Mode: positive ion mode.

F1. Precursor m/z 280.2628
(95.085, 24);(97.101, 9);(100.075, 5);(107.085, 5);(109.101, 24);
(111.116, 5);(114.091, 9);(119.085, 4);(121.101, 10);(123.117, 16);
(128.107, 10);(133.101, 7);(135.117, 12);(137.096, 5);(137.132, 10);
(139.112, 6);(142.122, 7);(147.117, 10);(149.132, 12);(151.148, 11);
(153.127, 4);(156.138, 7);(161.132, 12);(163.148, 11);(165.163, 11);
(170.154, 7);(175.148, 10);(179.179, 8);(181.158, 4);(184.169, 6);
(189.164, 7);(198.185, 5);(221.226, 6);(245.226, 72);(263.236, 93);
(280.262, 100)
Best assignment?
Probably FA 18:2 amide, C18H33NO, as [M+H]+. RT = 8.7 min.
Fragment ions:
- 95.085: C7H11+
- 97.101: C7H13+
- 100.075: C5H10NO+
- 107.085: C8H11+
- 109.101: C8H13+
- 111.116: C8H15+
- 114.091: C6H12NO+
- 119.085: C9H11+
- 121.101: C9H13+
- 123.117: C9H15+
- 128.107: C7H14NO+
- 133.101: C10H13+
- 135.117: C10H15+
- 137.096: C9H13O+
- 137.132: C10H17+
- 139.112: C9H15O+
- 142.122: C8H16NO+
- 147.117: C11H15+
- 149.132: C11H17+
- 151.148: C11H19+
- 153.127: C10H17O+
- 156.138: C9H18NO+
- 163.148: C12H19+
- 165.163: C12H21+
- 170.154: C10H20NO+
- 179.179: C13H23+
- 181.158: C12H21O+ (loss of C6H13N)
- 184.169: C11H22NO+ (loss of C7H12)
- 198.185: C12H24NO+ (loss of C6H10)
- 221.226: C16H29+ (loss of C2H5NO)
- 245.226: C18H29+ (loss of H2O + NH3)
- 263.236: C18H31O+ (loss of NH3)
- 280.262: C18H34NO+ precursor

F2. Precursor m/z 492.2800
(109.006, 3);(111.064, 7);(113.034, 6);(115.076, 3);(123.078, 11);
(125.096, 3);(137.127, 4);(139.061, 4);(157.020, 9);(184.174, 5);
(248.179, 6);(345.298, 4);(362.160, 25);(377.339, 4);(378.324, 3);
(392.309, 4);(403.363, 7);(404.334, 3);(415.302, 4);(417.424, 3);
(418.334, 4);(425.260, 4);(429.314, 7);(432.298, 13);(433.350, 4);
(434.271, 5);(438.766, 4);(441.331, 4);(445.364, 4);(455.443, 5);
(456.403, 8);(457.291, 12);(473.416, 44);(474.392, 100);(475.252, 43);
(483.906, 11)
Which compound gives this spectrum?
Ion formula probably C23H42NO10+. This scan alone may not settle the call. RT = 6.5 min

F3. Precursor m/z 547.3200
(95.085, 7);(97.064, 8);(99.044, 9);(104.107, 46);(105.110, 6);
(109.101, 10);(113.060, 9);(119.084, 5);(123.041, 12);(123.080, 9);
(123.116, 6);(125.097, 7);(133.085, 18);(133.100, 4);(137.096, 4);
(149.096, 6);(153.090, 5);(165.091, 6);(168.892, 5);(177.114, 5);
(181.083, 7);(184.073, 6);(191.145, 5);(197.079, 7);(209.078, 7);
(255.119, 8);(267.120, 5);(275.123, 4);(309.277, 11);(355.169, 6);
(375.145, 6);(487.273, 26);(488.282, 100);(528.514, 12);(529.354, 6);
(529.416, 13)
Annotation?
Low-mass fragments fit 165.091 C10H13O2+, 149.096 C10H13O+, 123.116 C9H15+, 123.080 C8H11O+, 113.060 C6H9O2+, 109.101 C8H13+, 104.107 C5H14NO+, 97.064 C6H9O+, 95.085 C7H11+. Commonly read as 104.107 (choline), though other structures fit. RT = 9.5 min

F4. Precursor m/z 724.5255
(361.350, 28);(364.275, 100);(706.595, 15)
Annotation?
Ion formula probably C41H75NO7P+. This scan alone may not settle the call. RT = 20.3 min

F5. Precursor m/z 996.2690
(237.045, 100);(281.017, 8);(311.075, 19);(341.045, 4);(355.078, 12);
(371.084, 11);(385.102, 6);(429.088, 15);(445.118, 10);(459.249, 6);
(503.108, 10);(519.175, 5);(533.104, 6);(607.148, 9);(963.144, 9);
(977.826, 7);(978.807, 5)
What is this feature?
Likely siloxane background ion. This scan alone may not settle the call. RT = 23.9 min

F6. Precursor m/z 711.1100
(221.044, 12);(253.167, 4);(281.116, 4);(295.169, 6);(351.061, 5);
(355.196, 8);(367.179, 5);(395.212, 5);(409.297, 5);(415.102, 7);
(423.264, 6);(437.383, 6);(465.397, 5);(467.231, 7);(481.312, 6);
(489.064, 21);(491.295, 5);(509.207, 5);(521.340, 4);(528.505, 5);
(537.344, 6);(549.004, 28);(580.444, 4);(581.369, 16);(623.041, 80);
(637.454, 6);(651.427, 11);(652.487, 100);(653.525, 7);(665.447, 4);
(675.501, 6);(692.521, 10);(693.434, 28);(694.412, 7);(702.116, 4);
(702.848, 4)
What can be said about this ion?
Likely siloxane background ion. This scan alone may not settle the call. RT = 13.9 min

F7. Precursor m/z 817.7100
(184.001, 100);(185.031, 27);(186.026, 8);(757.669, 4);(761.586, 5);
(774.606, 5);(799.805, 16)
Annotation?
Ion formula probably C47H98N2O6P+. This scan alone may not settle the call. RT = 23.7 min

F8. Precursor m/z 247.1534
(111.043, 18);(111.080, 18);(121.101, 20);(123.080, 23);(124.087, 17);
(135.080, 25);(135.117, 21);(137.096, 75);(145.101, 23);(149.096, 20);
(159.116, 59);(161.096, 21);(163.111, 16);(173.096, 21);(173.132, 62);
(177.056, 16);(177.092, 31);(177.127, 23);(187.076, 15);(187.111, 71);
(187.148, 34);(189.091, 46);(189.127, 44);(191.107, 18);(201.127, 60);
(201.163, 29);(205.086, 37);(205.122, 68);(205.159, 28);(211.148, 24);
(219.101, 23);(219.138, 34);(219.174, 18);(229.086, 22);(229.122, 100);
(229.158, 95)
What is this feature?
Ion formula probably C12H23O5+. This spectrum alone may not be enough to confirm it. RT = 3.1 min

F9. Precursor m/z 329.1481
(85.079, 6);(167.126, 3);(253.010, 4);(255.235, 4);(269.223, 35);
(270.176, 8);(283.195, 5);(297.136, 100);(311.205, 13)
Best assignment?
Ion formula C18H21N2O4+; adduct and structure open. This scan alone may not settle the call. RT = 3.4 min

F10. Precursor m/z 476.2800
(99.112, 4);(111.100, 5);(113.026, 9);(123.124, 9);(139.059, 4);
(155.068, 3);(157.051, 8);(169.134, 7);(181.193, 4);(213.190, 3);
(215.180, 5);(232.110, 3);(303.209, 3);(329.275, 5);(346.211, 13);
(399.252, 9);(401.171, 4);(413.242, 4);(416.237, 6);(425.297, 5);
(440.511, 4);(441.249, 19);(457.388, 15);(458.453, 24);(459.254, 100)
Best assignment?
Precursor loses NH3 to 459.254. Low-mass fragments fit 157.051 C8H5N4+. RT = 4.9 min

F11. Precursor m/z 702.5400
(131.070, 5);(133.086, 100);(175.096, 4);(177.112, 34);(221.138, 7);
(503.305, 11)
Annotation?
Low-mass fragments fit 133.086 C6H13O3+. Commonly read as 133.086 (polyethylene glycol unit), though other structures fit. Candidate ion formulas, none certain: C39H77NO7P+ 0.66. Top candidate: [M+H]+ of C39H76NO7P. RT = 7.4 min

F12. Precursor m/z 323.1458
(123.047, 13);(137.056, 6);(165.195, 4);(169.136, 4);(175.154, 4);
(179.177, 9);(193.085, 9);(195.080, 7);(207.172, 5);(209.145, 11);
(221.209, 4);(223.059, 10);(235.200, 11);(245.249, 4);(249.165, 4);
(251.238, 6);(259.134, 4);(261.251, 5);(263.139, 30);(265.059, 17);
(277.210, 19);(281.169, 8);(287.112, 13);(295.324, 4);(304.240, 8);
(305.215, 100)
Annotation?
Ion formula C15H24NaO6+; adduct and structure open. This ion alone may not settle the call. RT = 3.5 min

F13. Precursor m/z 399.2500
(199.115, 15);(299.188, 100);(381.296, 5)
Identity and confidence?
Ion formula C18H40O7P+; adduct and structure open. This scan alone may not settle the call. Much of the strong signal is not assigned to this ion. RT = 6.4 min

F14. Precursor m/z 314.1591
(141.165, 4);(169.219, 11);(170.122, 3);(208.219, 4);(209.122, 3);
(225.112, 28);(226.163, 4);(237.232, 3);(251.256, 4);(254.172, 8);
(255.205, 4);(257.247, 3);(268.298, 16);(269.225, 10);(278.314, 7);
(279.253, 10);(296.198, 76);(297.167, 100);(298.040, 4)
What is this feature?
Ion formula probably C15H24NO6+. This scan alone may not settle the call. Much of the strong signal is not assigned to this ion. RT = 3.8 min

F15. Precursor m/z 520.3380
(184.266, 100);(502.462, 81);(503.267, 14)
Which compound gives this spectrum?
Ion formula probably C26H51NO7P+. Much of the strong signal is not assigned to this ion. RT = 6.6 min

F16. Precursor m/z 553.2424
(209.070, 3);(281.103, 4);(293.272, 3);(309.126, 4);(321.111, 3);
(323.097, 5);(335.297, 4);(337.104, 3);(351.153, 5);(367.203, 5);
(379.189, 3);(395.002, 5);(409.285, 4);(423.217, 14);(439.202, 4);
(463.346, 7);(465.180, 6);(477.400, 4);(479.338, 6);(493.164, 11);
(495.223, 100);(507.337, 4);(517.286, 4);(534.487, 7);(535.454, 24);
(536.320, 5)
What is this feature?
No confident match or formula. RT = 4.7 min

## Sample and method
Acquired on: LTQ Velos ETD
Study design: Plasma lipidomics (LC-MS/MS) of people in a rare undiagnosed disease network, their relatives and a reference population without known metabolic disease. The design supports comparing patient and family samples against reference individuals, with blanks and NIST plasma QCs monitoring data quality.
This injection: method: LC-MS/MS lipidomics positive mode; run type: pooled QC
Title: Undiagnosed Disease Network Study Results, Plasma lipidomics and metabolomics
